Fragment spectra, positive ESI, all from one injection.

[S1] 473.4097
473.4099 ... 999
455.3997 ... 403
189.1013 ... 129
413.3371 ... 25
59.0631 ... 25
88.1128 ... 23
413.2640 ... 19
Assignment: Best ion formula, uncertain: C30H53N2O2+. A better scan would help confirm this. (p = 0.81). Retention time: 184 s.
Peaks:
473.4099: C30H53N2O2+ precursor
455.3997: C30H51N2O+ (loss of H2O)
189.1013: C11H13N2O+
88.1128: C5H14N+

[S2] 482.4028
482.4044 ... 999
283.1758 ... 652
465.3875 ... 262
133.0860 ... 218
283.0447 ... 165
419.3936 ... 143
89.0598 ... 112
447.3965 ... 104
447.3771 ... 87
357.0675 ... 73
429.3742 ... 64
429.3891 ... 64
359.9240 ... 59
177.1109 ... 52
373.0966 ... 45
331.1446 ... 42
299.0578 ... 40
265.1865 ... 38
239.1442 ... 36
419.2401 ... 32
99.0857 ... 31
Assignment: Likely formula C25H52O7 ([M+NH4]+, ion C25H56NO7+). A better scan would help confirm this. (p = 0.89). Retention time: 185 s.
Peaks:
482.4044: C25H56NO7+ precursor
283.1758: C12H27O7+
Chance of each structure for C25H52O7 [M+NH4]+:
CCCCCCCCCCCCCOCCOCCOCCOCCOCCOCCO, p=21%
CCCCCCCCCCCC(C)OCCOCCOCCOCCOCCOCCO (in silico), p=7%
none of these, p=72%

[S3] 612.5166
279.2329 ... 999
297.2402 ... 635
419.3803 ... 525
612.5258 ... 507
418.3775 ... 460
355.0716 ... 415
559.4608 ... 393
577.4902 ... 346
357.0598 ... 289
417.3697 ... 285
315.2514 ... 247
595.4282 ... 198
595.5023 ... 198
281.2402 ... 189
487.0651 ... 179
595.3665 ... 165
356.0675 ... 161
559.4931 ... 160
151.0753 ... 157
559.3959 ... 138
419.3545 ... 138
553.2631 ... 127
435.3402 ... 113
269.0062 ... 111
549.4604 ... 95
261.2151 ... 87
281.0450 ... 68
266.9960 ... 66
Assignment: Best ion formula, uncertain: C36H70NO6+. Retention time: 185 s.

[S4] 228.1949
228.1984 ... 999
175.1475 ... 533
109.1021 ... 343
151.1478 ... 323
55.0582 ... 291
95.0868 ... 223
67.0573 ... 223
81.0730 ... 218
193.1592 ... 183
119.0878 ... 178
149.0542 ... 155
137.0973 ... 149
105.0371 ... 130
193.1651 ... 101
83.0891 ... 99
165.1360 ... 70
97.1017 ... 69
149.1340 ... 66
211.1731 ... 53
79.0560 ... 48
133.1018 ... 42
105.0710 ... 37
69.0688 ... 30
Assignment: Precursor loses H2O + NH3 to 193.1592. Small ions: 151.1478 C11H19+, 109.1021 C8H13+, 97.1017 C7H13+, 69.0688 C5H9+. Tentative formulas, best first: C13H26NO2+ (score 0.40, explains 41%). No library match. Retention time: 186 s.

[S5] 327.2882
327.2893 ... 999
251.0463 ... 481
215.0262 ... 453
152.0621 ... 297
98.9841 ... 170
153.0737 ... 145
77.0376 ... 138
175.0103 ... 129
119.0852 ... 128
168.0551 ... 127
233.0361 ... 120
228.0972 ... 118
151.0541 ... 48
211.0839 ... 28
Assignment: Best ion formula, uncertain: C20H39O3+. A better scan would help confirm this. Retention time: 186 s.

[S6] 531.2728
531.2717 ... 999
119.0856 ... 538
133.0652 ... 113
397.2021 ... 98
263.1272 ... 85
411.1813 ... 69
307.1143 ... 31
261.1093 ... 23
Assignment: Best ion formula, uncertain: C33H39O6+. This ion alone may not settle the call. (p = 0.81). Retention time: 187 s.
Peaks:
531.2717: C33H39O6+ precursor
411.1813: C24H27O6+
397.2021: C24H29O5+
263.1272: C15H19O4+
133.0652: C9H9O+
119.0856: C9H11+

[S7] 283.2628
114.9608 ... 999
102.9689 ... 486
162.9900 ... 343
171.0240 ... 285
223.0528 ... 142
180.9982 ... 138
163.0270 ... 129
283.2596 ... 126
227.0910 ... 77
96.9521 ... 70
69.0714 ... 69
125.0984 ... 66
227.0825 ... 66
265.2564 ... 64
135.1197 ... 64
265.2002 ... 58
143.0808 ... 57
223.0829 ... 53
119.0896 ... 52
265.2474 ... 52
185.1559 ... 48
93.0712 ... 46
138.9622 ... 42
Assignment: Best ion formula, uncertain: C18H35O2+. Some main peaks are unassigned, so the spectrum may be mixed. Retention time: 189 s.

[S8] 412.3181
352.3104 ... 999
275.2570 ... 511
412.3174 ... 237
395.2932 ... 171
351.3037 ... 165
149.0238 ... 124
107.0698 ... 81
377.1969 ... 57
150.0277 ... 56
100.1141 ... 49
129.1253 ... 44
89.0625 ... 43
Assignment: Precursor loses NH3 to 395.2932. Small ions: 107.0698 C4H11O3+. Tentative formulas, best first: C22H42N3O4+ (score 0.30, explains 60%). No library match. Retention time: 190 s.

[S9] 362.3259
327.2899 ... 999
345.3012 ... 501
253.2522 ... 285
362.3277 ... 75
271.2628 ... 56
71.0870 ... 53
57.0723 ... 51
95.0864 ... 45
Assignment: Probably MG 17:0, C20H40O4, as [M+NH4]+. (p = 0.83). Retention time: 192 s.
Peaks:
362.3277: C20H44NO4+ precursor
345.3012: C20H41O4+ (loss of NH3)
327.2899: C20H39O3+ (loss of H2O + NH3)
271.2628: C17H35O2+ (loss of C3H9NO2)
253.2522: C17H33O+
95.0864: C7H11+

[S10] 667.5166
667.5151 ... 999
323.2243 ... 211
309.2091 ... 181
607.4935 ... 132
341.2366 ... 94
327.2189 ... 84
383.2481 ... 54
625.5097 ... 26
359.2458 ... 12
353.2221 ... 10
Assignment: Precursor loses C2H2O to 625.5097. Tentative formulas, best first: C38H72N2O5P+ (score 0.16, explains 95%). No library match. Retention time: 192 s.

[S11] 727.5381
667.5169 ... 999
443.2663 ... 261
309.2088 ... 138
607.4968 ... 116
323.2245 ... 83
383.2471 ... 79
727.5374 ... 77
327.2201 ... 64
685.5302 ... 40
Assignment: Precursor loses C2H4O2 to 667.5169. Tentative formulas, best first: C40H76N2O7P+ (score 0.18, explains 100%). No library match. Retention time: 193 s.

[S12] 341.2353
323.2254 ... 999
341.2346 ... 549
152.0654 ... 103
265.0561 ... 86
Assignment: Precursor loses H2O to 323.2254. Tentative formulas, best first: C17H33N4OS+ (score 0.09, explains 64%). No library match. Retention time: 194 s.

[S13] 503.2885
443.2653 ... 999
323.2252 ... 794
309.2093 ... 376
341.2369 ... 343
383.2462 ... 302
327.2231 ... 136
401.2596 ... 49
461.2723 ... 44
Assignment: Precursor loses C6H10O5 to 341.2369, C6H12O6 to 323.2252. Formula: undetermined. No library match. Retention time: 195 s.

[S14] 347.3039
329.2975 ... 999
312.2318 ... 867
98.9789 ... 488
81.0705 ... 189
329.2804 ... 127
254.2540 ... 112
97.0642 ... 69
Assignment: Best ion formula, uncertain: C22H39N2O+. A better scan would help confirm this. Retention time: 196 s.

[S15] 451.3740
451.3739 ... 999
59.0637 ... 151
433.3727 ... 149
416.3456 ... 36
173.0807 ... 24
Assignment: Composition C26H52NaO4+; not identified further. This ion alone may not settle the call. Retention time: 197 s.

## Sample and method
Species: Homo sapiens
Study design: Plasma lipidomics of patients with metabolic syndrome across several clinic visits, compared with control subjects. Pooled plasma, experiment pools and lipid standards serve as quality controls.
Run details: material: plasma; clinical group: metabolic syndrome; time: visit 4
Study: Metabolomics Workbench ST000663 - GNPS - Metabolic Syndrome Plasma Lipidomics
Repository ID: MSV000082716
